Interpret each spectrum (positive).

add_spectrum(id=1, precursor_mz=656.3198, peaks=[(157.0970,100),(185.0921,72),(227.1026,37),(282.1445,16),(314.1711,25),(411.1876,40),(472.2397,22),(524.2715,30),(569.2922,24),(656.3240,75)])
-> [M+H]+ of C28H45N7O11; a weak lead is CCC(C)C(NC(=O)C(CCC(=O)O)NC(=O)C1CCCN1C(=O)C1CCCN1C(=O)C(N)CO)C(=O)NC(CC(N)=O)C(=O)O or something close to it. Class: Polypeptides. Confidence 0.51. Elutes at 3.5 min.
Possible structures for C28H45N7O11 [M+H]+ (probability): CCC(C)C(NC(=O)C(CCC(=O)O)NC(=O)C1CCCN1C(=O)C1CCCN1C(=O)C(N)CO)C(=O)NC(CC(N)=O)C(=O)O, p=0.20 | none of these, p=0.80
Assigned peaks: m/z 157.0970 C7H13N2O2+ | m/z 185.0921 C8H13N2O3+ | m/z 524.2715 C24H38N5O8+ loss of C4H8N2O3 | m/z 569.2922 C25H41N6O9+ loss of C3H5NO2 | m/z 656.3240 C28H46N7O11+ precursor

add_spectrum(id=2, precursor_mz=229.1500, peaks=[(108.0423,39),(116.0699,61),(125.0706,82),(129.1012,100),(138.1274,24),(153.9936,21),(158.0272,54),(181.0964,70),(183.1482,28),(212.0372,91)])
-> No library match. No formula scored well. Small ions: 138.1274 C9H16N+. Elutes at 3.5 min.

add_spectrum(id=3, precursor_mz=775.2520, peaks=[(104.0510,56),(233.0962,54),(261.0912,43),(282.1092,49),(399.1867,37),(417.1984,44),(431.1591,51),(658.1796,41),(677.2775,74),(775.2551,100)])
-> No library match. No formula scored well. Neutral losses: H3PO4 to 677.2775. Elutes at 3.5 min.

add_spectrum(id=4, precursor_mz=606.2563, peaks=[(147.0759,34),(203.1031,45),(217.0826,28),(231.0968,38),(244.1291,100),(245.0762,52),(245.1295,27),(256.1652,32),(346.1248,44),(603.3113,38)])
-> Likely formula C24H39N5O13 ([M+H]+, ion C24H40N5O13+). Confidence 0.77. Elutes at 3.5 min.
Assigned peaks: m/z 147.0759 C5H11N2O3+ | m/z 231.0968 C9H15N2O5+ | m/z 245.0762 C9H13N2O6+ | m/z 346.1248 C13H20N3O8+

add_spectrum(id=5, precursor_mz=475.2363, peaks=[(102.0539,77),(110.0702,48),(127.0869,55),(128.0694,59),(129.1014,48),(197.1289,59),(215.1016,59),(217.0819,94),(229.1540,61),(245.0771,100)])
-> Likely formula C20H34N4O9 ([M+H]+, ion C20H35N4O9+). A better scan would help confirm this. Confidence 0.89. Elutes at 3.5 min.
Assigned peaks: m/z 102.0539 C4H8NO2+ | m/z 110.0702 C5H8N3+ | m/z 127.0869 C6H11N2O+ | m/z 128.0694 C6H10NO2+ | m/z 129.1014 C6H13N2O+ | m/z 197.1289 C10H17N2O2+ | m/z 215.1016 C9H15N2O4+ | m/z 217.0819 C8H13N2O5+ | m/z 229.1540 C11H21N2O3+

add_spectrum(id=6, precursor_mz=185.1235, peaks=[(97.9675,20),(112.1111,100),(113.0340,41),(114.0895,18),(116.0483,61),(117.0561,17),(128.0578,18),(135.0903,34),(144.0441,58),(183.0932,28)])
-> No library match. No formula scored well. Small ions: 112.1111 C7H14N+. Elutes at 3.5 min.

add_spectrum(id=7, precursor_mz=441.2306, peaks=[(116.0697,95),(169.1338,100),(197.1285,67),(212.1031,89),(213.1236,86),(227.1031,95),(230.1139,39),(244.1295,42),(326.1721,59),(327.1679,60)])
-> Tentative composition C20H33N4O7+. Confidence 0.63. Elutes at 3.6 min.
Assigned peaks: m/z 116.0697 C5H10NO2+ | m/z 169.1338 C9H17N2O+ | m/z 197.1285 C10H17N2O2+

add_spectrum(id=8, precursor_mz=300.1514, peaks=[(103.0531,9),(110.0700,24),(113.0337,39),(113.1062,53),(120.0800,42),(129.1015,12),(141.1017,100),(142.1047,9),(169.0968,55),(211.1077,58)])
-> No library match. No formula scored well. Small ions: 113.1062 C6H13N2+. Elutes at 3.6 min.

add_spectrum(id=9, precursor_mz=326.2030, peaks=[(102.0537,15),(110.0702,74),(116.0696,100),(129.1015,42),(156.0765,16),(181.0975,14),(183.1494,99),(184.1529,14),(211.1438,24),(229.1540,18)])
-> Likely formula C16H27N3O4 ([M+H]+, ion C16H28N3O4+). Confidence 0.82. Elutes at 3.7 min.
Assigned peaks: m/z 102.0537 C4H8NO2+ | m/z 110.0702 C5H8N3+ | m/z 116.0696 C5H10NO2+ | m/z 129.1015 C6H13N2O+ loss of C10H15NO3 | m/z 156.0765 C6H10N3O2+ loss of C10H18O2 | m/z 181.0975 C9H13N2O2+ loss of C7H15NO2 | m/z 183.1494 C10H19N2O+ loss of C6H9NO3 | m/z 211.1438 C11H19N2O2+ loss of C5H9NO2 | m/z 229.1540 C11H21N2O3+ loss of C5H7NO

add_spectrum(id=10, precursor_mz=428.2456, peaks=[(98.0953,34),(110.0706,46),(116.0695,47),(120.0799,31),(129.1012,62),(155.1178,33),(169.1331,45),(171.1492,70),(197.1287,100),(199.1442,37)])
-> Likely formula C19H33N5O6 ([M+H]+, ion C19H34N5O6+). A better scan would help confirm this. Confidence 0.87. Elutes at 3.7 min.
Assigned peaks: m/z 98.0953 C6H12N+ | m/z 110.0706 C5H8N3+ | m/z 116.0695 C5H10NO2+ | m/z 129.1012 C6H13N2O+ | m/z 155.1178 C8H15N2O+ | m/z 169.1331 C9H17N2O+ | m/z 171.1492 C9H19N2O+ | m/z 197.1287 C10H17N2O2+ | m/z 199.1442 C10H19N2O2+

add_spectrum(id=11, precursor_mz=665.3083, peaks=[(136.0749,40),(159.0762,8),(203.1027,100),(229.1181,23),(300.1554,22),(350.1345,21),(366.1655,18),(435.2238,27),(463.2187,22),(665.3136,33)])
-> Likely formula C30H44N6O11 ([M+H]+, ion C30H45N6O11+). Confidence 0.78. Elutes at 3.7 min.
Assigned peaks: m/z 136.0749 C8H10NO+ | m/z 159.0762 C6H11N2O3+ | m/z 665.3136 C30H45N6O11+ precursor

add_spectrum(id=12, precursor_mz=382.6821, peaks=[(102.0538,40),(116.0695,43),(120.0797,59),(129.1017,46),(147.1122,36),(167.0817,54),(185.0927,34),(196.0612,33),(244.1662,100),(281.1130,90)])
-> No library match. No formula scored well. Small ions: 116.0695 C5H10NO2+, 102.0538 C4H8NO2+. Elutes at 3.8 min.

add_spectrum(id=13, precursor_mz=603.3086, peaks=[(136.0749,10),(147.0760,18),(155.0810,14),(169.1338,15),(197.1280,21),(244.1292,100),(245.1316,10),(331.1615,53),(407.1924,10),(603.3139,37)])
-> Likely formula C29H42N6O8 ([M+H]+, ion C29H43N6O8+). Confidence 0.90. Elutes at 3.8 min.
Possible structures for C29H42N6O8 [M+H]+ (probability): CC(C)C(N)C(=O)N1CCCC1C(=O)NC(Cc1ccc(O)cc1)C(=O)N1CCCC1C(=O)NC(CCC(N)=O)C(=O)O, p=0.43 | none of these, p=0.57
Assigned peaks: m/z 136.0749 C8H10NO+ | m/z 147.0760 C5H11N2O3+ | m/z 155.0810 C7H11N2O2+ | m/z 169.1338 C9H17N2O+ | m/z 197.1280 C10H17N2O2+ | m/z 603.3139 C29H43N6O8+ precursor

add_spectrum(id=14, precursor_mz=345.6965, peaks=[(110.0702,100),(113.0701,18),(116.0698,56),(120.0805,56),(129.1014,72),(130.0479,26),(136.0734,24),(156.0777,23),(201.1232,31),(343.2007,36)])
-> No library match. No formula scored well. Small ions: 116.0698 C5H10NO2+. Elutes at 3.8 min.

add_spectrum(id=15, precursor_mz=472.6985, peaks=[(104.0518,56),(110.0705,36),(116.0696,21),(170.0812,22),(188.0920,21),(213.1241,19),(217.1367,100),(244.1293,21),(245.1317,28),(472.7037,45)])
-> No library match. No formula scored well. Small ions: 116.0696 C5H10NO2+. Elutes at 3.9 min.

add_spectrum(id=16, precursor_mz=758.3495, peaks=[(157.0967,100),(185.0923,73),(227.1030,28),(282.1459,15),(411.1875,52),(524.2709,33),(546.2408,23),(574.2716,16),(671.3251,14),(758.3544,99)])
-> Tentative composition C32H52N7O14+. Confidence 0.68. Elutes at 3.9 min.
Assigned peaks: m/z 157.0967 C7H13N2O2+ | m/z 185.0923 C8H13N2O3+ | m/z 671.3251 C29H47N6O12+ loss of C3H5NO2 | m/z 758.3544 C32H52N7O14+ precursor

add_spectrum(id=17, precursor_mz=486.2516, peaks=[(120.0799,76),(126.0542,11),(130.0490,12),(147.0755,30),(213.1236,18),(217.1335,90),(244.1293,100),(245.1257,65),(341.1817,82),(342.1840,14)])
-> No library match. No formula scored well. Elutes at 3.9 min.

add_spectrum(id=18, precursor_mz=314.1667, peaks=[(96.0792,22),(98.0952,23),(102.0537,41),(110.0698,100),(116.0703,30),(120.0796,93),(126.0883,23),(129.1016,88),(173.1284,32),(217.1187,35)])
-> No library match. No formula scored well. Small ions: 116.0703 C5H10NO2+, 102.0537 C4H8NO2+, 98.0952 C6H12N+. Elutes at 3.9 min.

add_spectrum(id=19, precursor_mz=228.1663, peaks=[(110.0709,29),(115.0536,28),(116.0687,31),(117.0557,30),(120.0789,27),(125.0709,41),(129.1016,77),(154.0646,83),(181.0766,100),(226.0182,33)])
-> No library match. No formula scored well. Small ions: 116.0687 C5H10NO2+. Elutes at 4.0 min.

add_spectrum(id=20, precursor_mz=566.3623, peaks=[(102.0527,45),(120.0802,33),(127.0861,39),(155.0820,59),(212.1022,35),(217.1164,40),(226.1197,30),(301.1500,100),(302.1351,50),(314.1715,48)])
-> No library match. No formula scored well. Small ions: 102.0527 C4H8NO2+. Elutes at 4.0 min.

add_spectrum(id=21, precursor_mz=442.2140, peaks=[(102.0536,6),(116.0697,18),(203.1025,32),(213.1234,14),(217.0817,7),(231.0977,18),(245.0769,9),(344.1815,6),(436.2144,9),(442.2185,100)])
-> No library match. Tentative formulas, best first: C24H32N3O3S+ (83% of fragment height). Small ions: 116.0697 C5H10NO2+, 102.0536 C4H8NO2+. Elutes at 4.0 min.

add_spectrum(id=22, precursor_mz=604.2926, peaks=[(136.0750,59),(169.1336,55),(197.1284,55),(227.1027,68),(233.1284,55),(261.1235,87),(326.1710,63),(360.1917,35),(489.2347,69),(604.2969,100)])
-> [M+H]+ of C29H41N5O9; probably beta-casochemotide-1, CC(C)C(NC(=O)C1CCCN1C(=O)C(N)Cc1ccc(O)cc1)C(=O)NC(CCC(=O)O)C(=O)N1CCCC1C(=O)O or a near isomer. Confidence 0.74. Elutes at 4.0 min.
Possible structures for C29H41N5O9 [M+H]+ (probability): beta-casochemotide-1, CC(C)C(NC(=O)C1CCCN1C(=O)C(N)Cc1ccc(O)cc1)C(=O)NC(CCC(=O)O)C(=O)N1CCCC1C(=O)O, p=0.74 | none of these, p=0.26
Assigned peaks: m/z 136.0750 C8H10NO+ | m/z 169.1336 C9H17N2O+ | m/z 197.1284 C10H17N2O2+ | m/z 489.2347 C24H33N4O7+ loss of C5H9NO2 | m/z 604.2969 C29H42N5O9+ precursor

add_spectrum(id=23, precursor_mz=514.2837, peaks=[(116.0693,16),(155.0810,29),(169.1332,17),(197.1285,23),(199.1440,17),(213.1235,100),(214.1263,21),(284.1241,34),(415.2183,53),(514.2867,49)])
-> Likely formula C23H39N5O8 ([M+H]+, ion C23H40N5O8+). Confidence 0.76. Elutes at 4.0 min.
Assigned peaks: m/z 116.0693 C5H10NO2+ | m/z 155.0810 C7H11N2O2+ | m/z 169.1332 C9H17N2O+ | m/z 197.1285 C10H17N2O2+ | m/z 199.1440 C10H19N2O2+ | m/z 213.1235 C10H17N2O3+ | m/z 284.1241 C12H18N3O5+ | m/z 415.2183 C18H31N4O7+ loss of C5H9NO | m/z 514.2867 C23H40N5O8+ precursor

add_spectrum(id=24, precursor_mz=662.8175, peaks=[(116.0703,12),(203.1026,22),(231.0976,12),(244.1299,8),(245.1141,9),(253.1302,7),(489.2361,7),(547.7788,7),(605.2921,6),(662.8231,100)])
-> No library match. No formula scored well. Small ions: 116.0703 C5H10NO2+. Elutes at 4.1 min.

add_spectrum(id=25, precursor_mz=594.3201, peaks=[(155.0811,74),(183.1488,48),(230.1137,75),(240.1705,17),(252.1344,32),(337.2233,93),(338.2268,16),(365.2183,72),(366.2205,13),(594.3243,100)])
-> [M+H]+ of C27H43N7O8; a weak lead is CCC(C)C(NC(=O)C1CCCN1C(=O)CNC(=O)C1CCCN1)C(=O)N1CCCC1C(=O)NC(CC(N)=O)C(=O)O or something close to it. Confidence 0.68. Elutes at 4.1 min.
Possible structures for C27H43N7O8 [M+H]+ (probability): CCC(C)C(NC(=O)C1CCCN1C(=O)CNC(=O)C1CCCN1)C(=O)N1CCCC1C(=O)NC(CC(N)=O)C(=O)O, p=0.68 | CC(C)CC(NC(=O)C1CCCN1C(=O)CNC(=O)C1CCCN1)C(=O)N1CCCC1C(=O)NC(CC(N)=O)C(=O)O (in silico), p=0.04 | none of these, p=0.28
Assigned peaks: m/z 155.0811 C7H11N2O2+ | m/z 183.1488 C10H19N2O+ | m/z 594.3243 C27H44N7O8+ precursor

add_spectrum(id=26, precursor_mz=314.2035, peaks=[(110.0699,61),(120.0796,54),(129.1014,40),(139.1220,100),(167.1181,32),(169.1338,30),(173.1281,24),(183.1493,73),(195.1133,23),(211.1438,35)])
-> Tentative composition C15H28N3O4+. Class: Carboxylic acids and derivatives. A better scan would help confirm this. Confidence 0.88. Elutes at 4.1 min.
Assigned peaks: m/z 110.0699 C5H8N3+ | m/z 129.1014 C6H13N2O+ loss of C9H15NO3 | m/z 139.1220 C8H15N2+ loss of C7H13NO4 | m/z 167.1181 C9H15N2O+ loss of C6H13NO3 | m/z 169.1338 C9H17N2O+ loss of C6H11NO3 | m/z 173.1281 C8H17N2O2+ loss of C7H11NO2 | m/z 183.1493 C10H19N2O+ loss of C5H9NO3 | m/z 195.1133 C10H15N2O2+ loss of C5H13NO2 | m/z 211.1438 C11H19N2O2+ loss of C4H9NO2

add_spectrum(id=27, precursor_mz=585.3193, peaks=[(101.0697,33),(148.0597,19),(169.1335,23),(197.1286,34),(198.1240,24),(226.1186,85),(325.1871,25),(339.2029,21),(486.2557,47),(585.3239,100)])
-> [M+H]+ of C26H44N6O9; a weak lead is CC(C)CC(NC(=O)C(CCC(N)=O)NC(=O)C1CCCN1C(=O)C(N)C(C)C)C(=O)NC(CCC(=O)O)C(=O)O or something close to it. Class: Polypeptides. Confidence 0.52. Elutes at 4.1 min.
Possible structures for C26H44N6O9 [M+H]+ (probability): CC(C)CC(NC(=O)C(CCC(N)=O)NC(=O)C1CCCN1C(=O)C(N)C(C)C)C(=O)NC(CCC(=O)O)C(=O)O, p=0.22 | CCC(C)C(NC(=O)C(CCC(N)=O)NC(=O)C1CCCN1C(=O)C(N)C(C)C)C(=O)NC(CCC(=O)O)C(=O)O (in silico), p=0.04 | none of these, p=0.74
Assigned peaks: m/z 101.0697 C4H9N2O+ | m/z 169.1335 C9H17N2O+ | m/z 197.1286 C10H17N2O2+ | m/z 486.2557 C21H36N5O8+ loss of C5H9NO | m/z 585.3239 C26H45N6O9+ precursor

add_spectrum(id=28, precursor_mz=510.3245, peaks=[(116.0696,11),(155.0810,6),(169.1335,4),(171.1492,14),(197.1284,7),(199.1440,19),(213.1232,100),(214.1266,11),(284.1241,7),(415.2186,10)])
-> [M+H]+ of C25H43N5O6; probably CC(C)C(N)C(=O)NC(C(=O)NC(C(=O)N1CCCC1C(=O)N1CCCC1C(=O)O)C(C)C)C(C)C or a near isomer. Class: Polypeptides. Confidence 0.77. Elutes at 4.1 min.
Possible structures for C25H43N5O6 [M+H]+ (probability): CC(C)C(N)C(=O)NC(C(=O)NC(C(=O)N1CCCC1C(=O)N1CCCC1C(=O)O)C(C)C)C(C)C, p=0.77 | none of these, p=0.23
Assigned peaks: m/z 116.0696 C5H10NO2+ | m/z 155.0810 C7H11N2O2+ | m/z 169.1335 C9H17N2O+ | m/z 171.1492 C9H19N2O+ | m/z 197.1284 C10H17N2O2+ | m/z 199.1440 C10H19N2O2+ | m/z 213.1232 C10H17N2O3+ | m/z 284.1241 C12H18N3O5+

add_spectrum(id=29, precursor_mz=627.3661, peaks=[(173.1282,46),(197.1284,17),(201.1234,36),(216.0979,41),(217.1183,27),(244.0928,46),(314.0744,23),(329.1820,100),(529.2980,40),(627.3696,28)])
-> [M+H]+ of C29H50N6O9; a weak lead is CCC(C)C(NC(=O)C1CCCN1C(=O)C(N)C(C)C)C(=O)NC(C(=O)N1CCCC1C(=O)NC(C(=O)O)C(C)O)C(C)O or something close to it. Class: Polypeptides. Confidence 0.52. Elutes at 4.1 min.
Possible structures for C29H50N6O9 [M+H]+ (probability): CCC(C)C(NC(=O)C1CCCN1C(=O)C(N)C(C)C)C(=O)NC(C(=O)N1CCCC1C(=O)NC(C(=O)O)C(C)O)C(C)O, p=0.29 | CC(C)CC(NC(=O)C1CCCN1C(=O)C(N)C(C)C)C(=O)NC(C(=O)N1CCCC1C(=O)NC(C(=O)O)C(C)O)C(C)O (in silico), p=0.05 | none of these, p=0.66
Assigned peaks: m/z 173.1282 C8H17N2O2+ | m/z 197.1284 C10H17N2O2+ | m/z 201.1234 C9H17N2O3+ | m/z 216.0979 C8H14N3O4+ | m/z 627.3696 C29H51N6O9+ precursor

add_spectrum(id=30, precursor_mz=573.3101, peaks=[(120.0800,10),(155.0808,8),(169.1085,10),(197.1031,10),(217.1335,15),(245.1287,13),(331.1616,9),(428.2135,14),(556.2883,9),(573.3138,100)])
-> [M+H]+ of C27H40N8O6; a weak lead is NC(N)=NCCCC(N)C(=O)NCC(=O)N1CCCC1C(=O)NC(Cc1ccccc1)C(=O)N1CCCC1C(=O)O or something close to it. Class: Polypeptides. Confidence 0.51. Elutes at 4.2 min.
Possible structures for C27H40N8O6 [M+H]+ (probability): NC(N)=NCCCC(N)C(=O)NCC(=O)N1CCCC1C(=O)NC(Cc1ccccc1)C(=O)N1CCCC1C(=O)O, p=0.10 | none of these, p=0.90
Assigned peaks: m/z 155.0808 C7H11N2O2+ | m/z 169.1085 C7H13N4O+ | m/z 217.1335 C13H17N2O+ | m/z 556.2883 C27H38N7O6+ loss of NH3 | m/z 573.3138 C27H41N8O6+ precursor

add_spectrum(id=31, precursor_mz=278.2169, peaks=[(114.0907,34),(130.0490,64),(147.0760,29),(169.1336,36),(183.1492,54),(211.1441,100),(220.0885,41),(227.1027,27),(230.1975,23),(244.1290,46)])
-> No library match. No formula scored well. Elutes at 4.2 min.

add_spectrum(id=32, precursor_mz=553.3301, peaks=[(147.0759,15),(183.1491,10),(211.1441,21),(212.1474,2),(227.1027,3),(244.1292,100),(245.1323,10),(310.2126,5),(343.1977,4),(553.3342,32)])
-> [M+H]+ of C26H44N6O7; a weak lead is CC(C)CC(N)C(=O)N1CCCC1C(=O)NC(C(=O)N1CCCC1C(=O)NC(CCC(N)=O)C(=O)O)C(C)C or something close to it. Confidence 0.54. Elutes at 4.3 min.
Possible structures for C26H44N6O7 [M+H]+ (probability): CC(C)CC(N)C(=O)N1CCCC1C(=O)NC(C(=O)N1CCCC1C(=O)NC(CCC(N)=O)C(=O)O)C(C)C, p=0.54 | CCC(C)C(N)C(=O)N1CCCC1C(=O)NC(C(=O)N1CCCC1C(=O)NC(CCC(N)=O)C(=O)O)C(C)C (in silico), p=0.07 | none of these, p=0.39
Assigned peaks: m/z 147.0759 C5H11N2O3+ | m/z 183.1491 C10H19N2O+ | m/z 211.1441 C11H19N2O2+ | m/z 553.3342 C26H45N6O7+ precursor

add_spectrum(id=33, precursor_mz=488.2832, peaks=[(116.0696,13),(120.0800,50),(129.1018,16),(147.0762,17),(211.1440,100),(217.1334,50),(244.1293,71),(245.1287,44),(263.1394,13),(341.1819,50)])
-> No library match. No formula scored well. Small ions: 116.0696 C5H10NO2+. Elutes at 4.3 min.

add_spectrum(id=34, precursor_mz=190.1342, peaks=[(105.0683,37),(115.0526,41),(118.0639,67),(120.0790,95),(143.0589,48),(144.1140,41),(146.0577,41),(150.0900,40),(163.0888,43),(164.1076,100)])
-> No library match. No formula scored well. Elutes at 4.3 min.

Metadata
Sample origin: Photorhabdus or Xenorhabdus
Acquired on: impact
Study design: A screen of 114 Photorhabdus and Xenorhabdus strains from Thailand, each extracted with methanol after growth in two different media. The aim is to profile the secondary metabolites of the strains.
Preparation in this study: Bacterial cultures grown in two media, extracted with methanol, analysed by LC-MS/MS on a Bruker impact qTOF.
Sample metadata: extract: methanol; method: Bruker impact qTOF LC-MS/MS; material: bacterial culture extract
Title: PhotoXeno Thai screen
